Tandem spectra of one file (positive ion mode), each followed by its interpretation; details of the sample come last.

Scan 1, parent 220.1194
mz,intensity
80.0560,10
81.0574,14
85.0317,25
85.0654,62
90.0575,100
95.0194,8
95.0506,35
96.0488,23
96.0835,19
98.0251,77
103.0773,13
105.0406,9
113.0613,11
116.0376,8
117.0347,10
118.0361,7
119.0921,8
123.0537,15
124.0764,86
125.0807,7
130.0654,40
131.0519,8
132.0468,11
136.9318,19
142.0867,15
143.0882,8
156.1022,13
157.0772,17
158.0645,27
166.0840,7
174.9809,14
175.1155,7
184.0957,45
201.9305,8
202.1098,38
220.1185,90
Composition C9H18NO5+; not identified further. RT = 33 s

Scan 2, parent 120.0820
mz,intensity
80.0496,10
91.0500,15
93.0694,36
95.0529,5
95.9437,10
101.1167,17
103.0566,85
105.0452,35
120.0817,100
Tentative composition C8H10N+. A better scan would help confirm this. RT = 37 s

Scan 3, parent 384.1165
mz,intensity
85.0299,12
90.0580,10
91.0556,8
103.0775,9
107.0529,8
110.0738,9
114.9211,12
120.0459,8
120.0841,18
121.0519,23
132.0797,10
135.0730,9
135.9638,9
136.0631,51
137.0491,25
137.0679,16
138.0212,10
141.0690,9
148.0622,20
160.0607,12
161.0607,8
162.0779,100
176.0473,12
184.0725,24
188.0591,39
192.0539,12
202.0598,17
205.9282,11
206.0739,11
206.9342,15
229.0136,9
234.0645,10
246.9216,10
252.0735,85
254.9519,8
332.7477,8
[M+H]+ of C14H17N5O8, probably S-N6-succinyladenosine, O=C(O)CC(Nc1ncnc2c1ncn2C1OC(CO)C(O)C1O)C(=O)O. RT = 37 s.
Chance of each structure for C14H17N5O8 [M+H]+: S-N6-succinyladenosine, O=C(O)CC(Nc1ncnc2c1ncn2C1OC(CO)C(O)C1O)C(=O)O, p=0.87; none of these, p=0.13
Fragment ions: 121.0519 C5H5N4+; 141.0690 C11H9+; 148.0622 C6H6N5+; 160.0607 C6H10NO4+; 161.0607 C10H9O2+; 162.0779 C7H8N5+; 176.0473 C10H8O3+•; 184.0725 C7H10N3O3+; 188.0591 C10H8N2O2+•; 192.0539 C9H8N2O3+•; 202.0598 C10H8N3O2+ (loss of C4H10N2O6); 234.0645 C11H10N2O4+•; 252.0735 C9H10N5O4+ from *n1cnc2c(NC(CC(=O)O)C(=O)O)ncnc21

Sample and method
Species: Mus musculus
Acquired on: maXis
Sample: health: chronic Trypanosoma cruzi infection (Chagas disease); material: heart tissue
Study: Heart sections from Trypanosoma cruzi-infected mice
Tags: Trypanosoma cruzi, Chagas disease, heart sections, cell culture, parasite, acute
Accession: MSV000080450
